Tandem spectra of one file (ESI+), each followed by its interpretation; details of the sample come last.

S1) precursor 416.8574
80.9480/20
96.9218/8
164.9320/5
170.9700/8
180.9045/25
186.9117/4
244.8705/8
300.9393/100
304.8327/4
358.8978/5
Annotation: Likely inorganic or metal-containing ion. (p = 0.65). RT = 15 s

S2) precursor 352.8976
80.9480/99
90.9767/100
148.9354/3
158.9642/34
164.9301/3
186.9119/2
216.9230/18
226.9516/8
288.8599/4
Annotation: Likely inorganic or metal-containing ion. (p = 0.80). RT = 18 s

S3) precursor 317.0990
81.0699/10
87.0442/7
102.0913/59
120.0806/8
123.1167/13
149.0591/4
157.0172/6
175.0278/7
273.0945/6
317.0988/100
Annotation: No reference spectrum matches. No formula scored well. Low-mass fragments fit 123.1167 C9H15+, 120.0806 C8H10N+, 102.0913 C5H12NO+, 87.0442 C4H7O2+, 81.0699 C6H9+. RT = 135 s

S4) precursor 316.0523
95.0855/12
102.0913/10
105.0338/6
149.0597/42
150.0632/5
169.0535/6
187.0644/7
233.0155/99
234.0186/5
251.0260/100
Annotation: Likely metal adduct ion. (p = 0.53). RT = 154 s

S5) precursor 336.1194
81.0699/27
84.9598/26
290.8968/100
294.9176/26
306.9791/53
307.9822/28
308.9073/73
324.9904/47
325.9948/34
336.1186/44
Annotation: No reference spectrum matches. No formula scored well. Low-mass fragments fit 81.0699 C6H9+. RT = 154 s

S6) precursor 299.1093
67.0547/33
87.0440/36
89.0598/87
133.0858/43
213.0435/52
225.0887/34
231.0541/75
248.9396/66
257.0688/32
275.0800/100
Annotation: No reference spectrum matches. No formula scored well. Low-mass fragments fit 89.0598 C4H9O2+, 87.0440 C4H7O2+, 67.0547 C5H7+. Possible markers: 89.0598 (polyethylene glycol unit). RT = 171 s

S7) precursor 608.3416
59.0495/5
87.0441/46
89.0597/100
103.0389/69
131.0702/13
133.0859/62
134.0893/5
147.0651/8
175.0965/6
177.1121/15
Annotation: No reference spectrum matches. Candidate ion formulas, none certain: C32H50NO10+ (91% of fragment height). Low-mass fragments fit 131.0702 C6H11O3+, 103.0389 C4H7O3+, 89.0597 C4H9O2+, 87.0441 C4H7O2+, 59.0495 C3H7O+. Possible markers: 89.0597 (polyethylene glycol unit). RT = 180 s

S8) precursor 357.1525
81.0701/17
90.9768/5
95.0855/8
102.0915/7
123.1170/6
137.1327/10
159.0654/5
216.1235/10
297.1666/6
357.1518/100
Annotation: Best ion formula, uncertain: C15H26NaO8+. This ion alone may not settle the call. (p = 0.79). RT = 225 s.
Fragment ions: 81.0701 = C6H9+; 95.0855 = C7H11+; 123.1170 = C9H15+; 137.1327 = C10H17+; 159.0654 = C7H11O4+; 357.1518 = precursor

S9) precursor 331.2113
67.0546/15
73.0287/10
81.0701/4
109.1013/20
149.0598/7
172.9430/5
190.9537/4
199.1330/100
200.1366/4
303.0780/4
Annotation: Best ion formula, uncertain: C17H31O6+. (p = 0.66). RT = 241 s.
Fragment ions: 67.0546 = C5H7+; 73.0287 = C3H5O2+; 109.1013 = C8H13+; 149.0598 = C9H9O2+; 199.1330 = C11H19O3+

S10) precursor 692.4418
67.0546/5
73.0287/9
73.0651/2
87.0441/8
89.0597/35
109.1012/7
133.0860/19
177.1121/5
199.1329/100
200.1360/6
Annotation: C31H66NO15+; most likely C31H62O15 as [M+NH4]+. No structure assigned. (p = 0.77). RT = 266 s.
Structure candidates for C31H62O15 [M+NH4]+, most likely first: O=C(CCCCCCCC(O)O)OCCOCCOCCOCCOCCOCCOCCOCCOCCOCCOCCO (in silico): 10%; O=C(CCCCCCC(O)CO)OCCOCCOCCOCCOCCOCCOCCOCCOCCOCCOCCO (in silico): 4%; not listed: 86%
Fragment ions: 67.0546 = C5H7+; 73.0287 = C3H5O2+; 87.0441 = C4H7O2+; 89.0597 = C4H9O2+; 109.1012 = C8H13+; 177.1121 = C8H17O4+; 199.1329 = C11H19O3+

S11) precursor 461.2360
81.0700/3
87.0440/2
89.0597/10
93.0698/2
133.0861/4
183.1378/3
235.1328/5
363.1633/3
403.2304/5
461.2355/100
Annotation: Best ion formula, uncertain: C20H38NaO10+. (p = 0.51). RT = 267 s.
Structure candidates for C20H38O10 [M+Na]+, most likely first: CCCCCC(=O)OCCOCCOCCOCCOCCOCCOCC(=O)O: 24%; not listed: 76%
Fragment ions: 81.0700 = C6H9+; 87.0440 = C4H7O2+; 89.0597 = C4H9O2+; 93.0698 = C7H9+; 183.1378 = C11H19O2+; 235.1328 = C14H19O3+; 363.1633 = C14H28NaO9+; 403.2304 = C18H36NaO8+; 461.2355 = precursor

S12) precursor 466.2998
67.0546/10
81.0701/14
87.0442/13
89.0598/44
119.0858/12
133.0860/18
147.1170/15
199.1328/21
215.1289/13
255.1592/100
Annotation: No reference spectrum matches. Candidate ion formulas, none certain: C22H44NO9+ (91% of fragment height). Top candidate: [M+NH4]+ of C22H40O9. If C22H44NO9+: main product ions: 255.1592 C14H23O4+, 199.1328 C11H19O3+, 147.1170 C11H15+, 119.0858 C9H11+, 89.0598 C4H9O2+, 87.0442 C4H7O2+, 81.0701 C6H9+, 67.0546 C5H7+. RT = 278 s

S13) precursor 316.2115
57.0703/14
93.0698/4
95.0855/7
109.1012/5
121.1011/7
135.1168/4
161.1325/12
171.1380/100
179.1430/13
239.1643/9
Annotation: Ion formula C16H30NO5+; adduct and structure open. This scan alone may not settle the call. (p = 0.97). RT = 307 s.
Fragment ions: 57.0703 = C4H9+; 93.0698 = C7H9+; 95.0855 = C7H11+; 109.1012 = C8H13+; 121.1011 = C9H13+; 135.1168 = C10H15+; 161.1325 = C12H17+; 171.1380 = C10H19O2+; 179.1430 = C12H19O+; 239.1643 = C14H23O3+

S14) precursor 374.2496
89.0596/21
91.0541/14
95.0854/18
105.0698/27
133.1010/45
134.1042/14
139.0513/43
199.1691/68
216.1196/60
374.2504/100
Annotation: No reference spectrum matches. No formula scored well. Low-mass fragments fit 105.0698 C8H9+, 95.0854 C7H11+, 91.0541 C7H7+, 89.0596 C4H9O2+. Possible markers: 91.0541 (benzyl or tropylium), 89.0596 (polyethylene glycol unit). RT = 355 s

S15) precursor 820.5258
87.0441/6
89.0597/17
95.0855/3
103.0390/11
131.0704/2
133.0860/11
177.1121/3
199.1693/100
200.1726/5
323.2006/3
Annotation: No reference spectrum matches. No formula scored well. Low-mass fragments fit 103.0390 C4H7O3+, 89.0597 C4H9O2+, 87.0441 C4H7O2+. Possible markers: 89.0597 (polyethylene glycol unit). RT = 360 s

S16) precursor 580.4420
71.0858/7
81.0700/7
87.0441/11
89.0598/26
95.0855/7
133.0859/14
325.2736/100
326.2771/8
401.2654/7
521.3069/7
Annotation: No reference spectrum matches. No formula scored well. Low-mass fragments fit 95.0855 C7H11+, 89.0598 C4H9O2+, 87.0441 C4H7O2+, 81.0700 C6H9+, 71.0858 C5H11+. Possible markers: 89.0598 (polyethylene glycol unit). RT = 418 s

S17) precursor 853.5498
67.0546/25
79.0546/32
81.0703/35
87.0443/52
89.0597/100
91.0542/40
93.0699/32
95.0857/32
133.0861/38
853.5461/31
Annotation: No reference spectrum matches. No formula scored well. Low-mass fragments fit 95.0857 C7H11+, 93.0699 C7H9+, 91.0542 C7H7+, 89.0597 C4H9O2+, 87.0443 C4H7O2+, 81.0703 C6H9+, 79.0546 C6H7+, 67.0546 C5H7+. Possible markers: 91.0542 (benzyl or tropylium), 89.0597 (polyethylene glycol unit). RT = 435 s

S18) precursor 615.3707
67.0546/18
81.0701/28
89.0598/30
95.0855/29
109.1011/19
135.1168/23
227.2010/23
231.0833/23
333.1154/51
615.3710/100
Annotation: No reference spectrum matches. Candidate ion formulas, none certain: C30H56NaO11+ (100% of fragment height). Low-mass fragments fit 135.1168 C10H15+, 109.1011 C8H13+, 95.0855 C7H11+, 89.0598 C4H9O2+, 81.0701 C6H9+, 67.0546 C5H7+. Possible markers: 89.0598 (polyethylene glycol unit). RT = 476 s

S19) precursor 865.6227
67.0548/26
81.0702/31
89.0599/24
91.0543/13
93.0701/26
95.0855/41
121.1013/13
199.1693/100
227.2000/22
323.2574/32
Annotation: C44H90NaO14+; most likely C44H90O14 as [M+Na]+. No structure assigned. This ion alone may not settle the call. (p = 0.80). RT = 532 s.
Fragment ions: 67.0548 = C5H7+; 81.0702 = C6H9+; 89.0599 = C4H9O2+; 91.0543 = C7H7+; 93.0701 = C7H9+; 95.0855 = C7H11+; 121.1013 = C9H13+; 199.1693 = C12H23O2+; 227.2000 = C14H27O2+; 323.2574 = C20H35O3+

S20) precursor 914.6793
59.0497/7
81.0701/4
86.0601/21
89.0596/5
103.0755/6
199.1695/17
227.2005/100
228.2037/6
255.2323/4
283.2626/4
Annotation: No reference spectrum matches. No formula scored well. Low-mass fragments fit 103.0755 C5H11O2+, 86.0601 C4H8NO+, 59.0497 C3H7O+. RT = 557 s

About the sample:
Organism or sample type: Homo sapiens
MS platform: Q Exactive
Study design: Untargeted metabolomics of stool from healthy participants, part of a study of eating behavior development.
This injection: clinical group: healthy; method: C18 RP-UHPLC, Q Exactive, positive mode; material: stool; extract: ethanol-water (9:1)
Study: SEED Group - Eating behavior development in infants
Keywords: Metabolomics
Repository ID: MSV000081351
